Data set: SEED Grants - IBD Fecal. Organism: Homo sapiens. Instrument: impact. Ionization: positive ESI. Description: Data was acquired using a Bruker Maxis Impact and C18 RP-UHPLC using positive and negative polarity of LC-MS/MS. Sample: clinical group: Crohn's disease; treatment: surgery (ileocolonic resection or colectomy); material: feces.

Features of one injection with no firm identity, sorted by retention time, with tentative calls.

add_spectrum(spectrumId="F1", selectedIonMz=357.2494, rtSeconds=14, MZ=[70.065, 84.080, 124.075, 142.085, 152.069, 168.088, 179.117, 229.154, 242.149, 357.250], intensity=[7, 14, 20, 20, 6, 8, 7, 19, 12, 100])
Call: Best ion formula, uncertain: C17H33N4O4+. This spectrum alone may not be enough to confirm it. (p = 0.56).
Assigned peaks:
70.065: C4H8N+
84.080: C5H10N+
124.075: C7H10NO+
142.085: C7H12NO2+
152.069: C8H10NO2+
168.088: C8H12N2O2+•
179.117: C10H15N2O+
229.154: C11H21N2O3+
242.149: C11H20N3O3+
357.250: C17H33N4O4+ (precursor)

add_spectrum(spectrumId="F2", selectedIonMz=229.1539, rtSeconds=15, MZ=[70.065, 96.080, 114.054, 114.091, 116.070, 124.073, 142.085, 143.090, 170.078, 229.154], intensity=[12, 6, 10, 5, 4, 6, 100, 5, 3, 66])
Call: [M]+ of C11H21N2O3; best candidate, uncertain: Tmap, CC(C(=O)N1CCCC1C(=O)[O-])[N+](C)(C)C. (p = 0.69).
Assigned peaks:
70.065: C4H8N+
96.080: C6H10N+
114.054: C5H8NO2+
114.091: C6H12NO+
116.070: C5H10NO2+
142.085: C7H12NO2+ loss of C4H9NO
229.154: C11H21N2O3+ (precursor)
Ranked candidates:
Tmap, CC(C(=O)N1CCCC1C(=O)[O-])[N+](C)(C)C as [M]+ 69%
C[N+](C)(C)CCC(=O)N1CCCC1C(=O)O as [M]+ (in silico) 3%
not listed 28%

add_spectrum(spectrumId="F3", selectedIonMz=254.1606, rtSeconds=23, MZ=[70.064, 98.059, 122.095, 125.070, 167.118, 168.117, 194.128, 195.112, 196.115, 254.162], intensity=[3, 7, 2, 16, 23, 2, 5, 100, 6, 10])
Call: [M+H]+ of C11H19N5O2; a weak lead is Verpacamide A, NC(N)=NCCCC1NC(=O)C2CCCN2C1=O or something close to it. Likely class: Carboxylic acids and derivatives. (p = 0.68).
Assigned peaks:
125.070: C6H9N2O+
167.118: C9H15N2O+ loss of C2H5N3O
194.128: C10H16N3O+ loss of CH4N2O
195.112: C10H15N2O2+ loss of CH5N3
254.162: C11H20N5O2+ (precursor)
Ranked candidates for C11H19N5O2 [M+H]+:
Verpacamide A, NC(N)=NCCCC1NC(=O)C2CCCN2C1=O 68%
not listed 32%

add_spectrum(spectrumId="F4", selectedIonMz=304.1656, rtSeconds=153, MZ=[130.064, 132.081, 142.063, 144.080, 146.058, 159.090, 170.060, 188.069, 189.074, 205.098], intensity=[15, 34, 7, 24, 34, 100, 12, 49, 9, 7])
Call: [M+H]+ of C16H21N3O3; a weak lead is Val-trp, CC(C)C(N)C(=O)NC(Cc1c[nH]c2ccccc12)C(=O)O or something close to it. Likely class: Carboxylic acids and derivatives. (p = 0.55).
Assigned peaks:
130.064: C9H8N+
132.081: C9H10N+
144.080: C10H10N+
146.058: C9H8NO+
159.090: C10H11N2+
170.060: C11H8NO+
188.069: C11H10NO2+
Ranked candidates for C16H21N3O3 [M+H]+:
Val-trp, CC(C)C(N)C(=O)NC(Cc1c[nH]c2ccccc12)C(=O)O 55%
2-(2-aminopentanoylamino)-3-(1H-indol-3-yl)propanoic acid, CCCC(N)C(=O)NC(Cc1c[nH]c2ccccc12)C(=O)O 7%
tryptophylvaline, CC(C)C(NC(=O)C(N)Cc1c[nH]c2ccccc12)C(=O)O 4%
not listed 34%

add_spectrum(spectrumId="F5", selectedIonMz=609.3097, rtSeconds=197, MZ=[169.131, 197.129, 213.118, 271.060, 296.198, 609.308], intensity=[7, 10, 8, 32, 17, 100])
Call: Likely formula C26H50O14 ([M+Na]+, ion C26H50NaO14+). Another ion of the same compound would help confirm this. (p = 0.84).
Assigned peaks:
271.060: C15H11O5+
296.198: C17H28O4+•
609.308: C26H50NaO14+ (precursor)

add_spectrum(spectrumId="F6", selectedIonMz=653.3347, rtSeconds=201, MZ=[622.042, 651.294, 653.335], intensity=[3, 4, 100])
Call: Ion formula C28H54NaO15+; adduct and structure open. Another ion of the same compound would help confirm this.

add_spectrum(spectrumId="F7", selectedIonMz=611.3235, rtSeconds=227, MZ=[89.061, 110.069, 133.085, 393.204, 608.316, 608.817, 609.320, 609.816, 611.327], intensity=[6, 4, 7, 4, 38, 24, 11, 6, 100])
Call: Best ion formula, uncertain: C33H45N4O7+. The selected precursor is its M+2 isotope peak.

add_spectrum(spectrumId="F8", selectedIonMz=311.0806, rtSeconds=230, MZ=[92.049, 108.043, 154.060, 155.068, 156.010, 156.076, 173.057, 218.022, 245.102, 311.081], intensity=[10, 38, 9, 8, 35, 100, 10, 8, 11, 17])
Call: [M+H]+ of C12H14N4O4S, probably Sulfadimethoxine, COc1cc(NS(=O)(=O)c2ccc(N)cc2)nc(OC)n1. Likely class: Benzene and substituted derivatives. (p = 0.79).
Assigned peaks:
92.049: C6H6N+
108.043: C6H6NO+
154.060: C6H8N3O2+
156.010: C6H6NO2S+
156.076: C6H10N3O2+
218.022: C6H8N3O4S+ loss of C6H7N
245.102: C12H13N4O2+ loss of H2O2S
311.081: C12H15N4O4S+ (precursor)
Ranked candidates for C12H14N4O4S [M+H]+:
Sulfadimethoxine, COc1cc(NS(=O)(=O)c2ccc(N)cc2)nc(OC)n1 79%
sulphamoprine, COc1cc(OC)nc(NS(=O)(=O)c2ccc(N)cc2)n1 9%
Sulfadoxine, COc1ncnc(NS(=O)(=O)c2ccc(N)cc2)c1OC 5%
not listed 7%
